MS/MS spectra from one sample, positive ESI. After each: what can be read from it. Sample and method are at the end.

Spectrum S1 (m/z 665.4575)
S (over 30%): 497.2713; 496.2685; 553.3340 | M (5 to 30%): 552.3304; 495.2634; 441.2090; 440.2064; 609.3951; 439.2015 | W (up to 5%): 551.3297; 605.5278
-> Ion formula probably C42H64O4P+. What was isolated is the M+2 isotope of that ion. It comes off at 3491 s.

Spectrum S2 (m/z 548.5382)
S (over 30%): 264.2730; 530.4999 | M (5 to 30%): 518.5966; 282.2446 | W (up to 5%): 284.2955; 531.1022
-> Composition C36H70NO2+; not identified further. A better scan would help confirm this. Some main peaks are unassigned, so the spectrum may be mixed. It comes off at 3494 s.

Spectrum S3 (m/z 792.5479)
S (over 30%): 184.0730 [C5H15NO4P+]; 265.2715; 264.2690 [C18H34N+]; 263.2560; 262.2526 [C18H32N+] | M (5 to 30%): 266.2745; 651.5308; 252.2692 [C17H34N+]; 250.2528 [C17H32N+] | W (up to 5%): 614.6124; 283.2817; 253.2723; 281.2670; 282.2795 [C18H36NO+]; 630.6076; 612.6011; 251.2552; 280.2627
-> Ion formula probably C45H79NO8P+. It comes off at 3514 s.

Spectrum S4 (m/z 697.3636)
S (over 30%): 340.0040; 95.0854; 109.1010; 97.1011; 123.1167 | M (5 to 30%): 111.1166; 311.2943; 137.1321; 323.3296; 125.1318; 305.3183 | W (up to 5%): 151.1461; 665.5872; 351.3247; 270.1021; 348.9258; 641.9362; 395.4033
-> Low-mass fragments fit 137.1321 C10H17+, 125.1318 C9H17+, 123.1167 C9H15+, 111.1166 C8H15+, 109.1010 C8H13+, 97.1011 C7H13+, 95.0854 C7H11+. It comes off at 3523 s.

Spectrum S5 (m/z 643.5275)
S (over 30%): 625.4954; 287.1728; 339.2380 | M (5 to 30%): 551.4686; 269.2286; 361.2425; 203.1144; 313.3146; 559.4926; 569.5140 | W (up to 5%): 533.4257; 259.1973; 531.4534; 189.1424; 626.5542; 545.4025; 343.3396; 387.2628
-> Composition C41H71O5+; not identified further. A better scan would help confirm this. Some main peaks are unassigned, so the spectrum may be mixed. It comes off at 3525 s.

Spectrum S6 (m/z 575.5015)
S (over 30%): 290.2839; 95.0855 [C7H11+]; 109.1010 [C8H13+]; 291.2872 | M (5 to 30%): 123.1166 [C9H15+]; 308.2944; 121.1010 [C9H13+]; 263.2368 [C18H31O+]; 93.0698 [C7H9+]; 278.2838; 97.1011 [C7H13+]; 107.0854 [C8H11+]; 137.1323 [C10H17+]; 135.1166 [C10H15+]; 575.5031 [C37H67O4+ precursor]; 309.2979; 133.1009 [C10H13+]; 161.1322 [C12H17+]
-> Composition C37H67O4+; not identified further. Likely class: Glycerolipids. It comes off at 3525 s.

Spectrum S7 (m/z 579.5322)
S (over 30%): 95.0855 [C7H11+]; 109.1011 [C8H13+]; 97.1011 [C7H13+]; 123.1167 [C9H15+] | M (5 to 30%): 579.5347 [C37H71O4+ precursor]; 111.1167 [C8H15+]; 137.1322 [C10H17+]; 312.3264; 309.2981; 239.2368 [C16H31O+] | W (up to 5%): 296.2945; 297.2976; 284.2943; 151.1482 [C11H19+]; 308.2945; 266.2837; 295.2820; 311.3138
-> Ion formula probably C37H71O4+. It comes off at 3534 s.

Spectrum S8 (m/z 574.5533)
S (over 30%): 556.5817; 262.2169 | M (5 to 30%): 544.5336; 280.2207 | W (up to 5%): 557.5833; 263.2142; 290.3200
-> Composition C38H72NO2+; not identified further. A better scan would help confirm this. Some main peaks are unassigned, so the spectrum may be mixed. It comes off at 3538 s.

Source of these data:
Organism: Mus musculus
MS platform: LTQ Orbitrap Velos
Strain: C57BL/6J
Treatment: wild-type West Nile virus
Material: brain cortex
Extract: MPLEx chloroform/methanol, lipid phase
Time: 6 days
Method: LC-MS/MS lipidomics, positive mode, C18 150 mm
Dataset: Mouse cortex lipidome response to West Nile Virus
Tags: omics, lipidomics, WNV
Accession: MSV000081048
